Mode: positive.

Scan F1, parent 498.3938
# + (0-10%)
69.070 75.100 89.060 90.977 129.988 133.086 158.964
# ++ (10-50%)
57.071 [C4H9+]
# +++ (50-100%)
74.097 [C4H12N+]
Interpretation: Ion formula probably C32H52NO3+. Retention time: 639 s.

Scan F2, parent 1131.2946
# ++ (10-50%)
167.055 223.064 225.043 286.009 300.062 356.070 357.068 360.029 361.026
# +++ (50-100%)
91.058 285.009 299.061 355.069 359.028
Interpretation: Reads as siloxane background ion. Retention time: 638 s.

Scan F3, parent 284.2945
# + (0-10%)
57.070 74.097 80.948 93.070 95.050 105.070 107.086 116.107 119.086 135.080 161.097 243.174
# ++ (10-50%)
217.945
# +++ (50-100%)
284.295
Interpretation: Ion formula probably C18H38NO+. May be an in-source fragment. Retention time: 636 s.

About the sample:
Source given for the study: environmental samples
MS platform: Q Exactive HF
Preparation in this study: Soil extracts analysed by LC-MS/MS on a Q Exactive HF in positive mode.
Method: positive mode LC-MS/MS, Q Exactive HF
Material: forest soil
Setting: forest
Dataset: Tuebingen Forest Soil Meta-Metabolome
Keywords: Soil, Meta-Metabolome
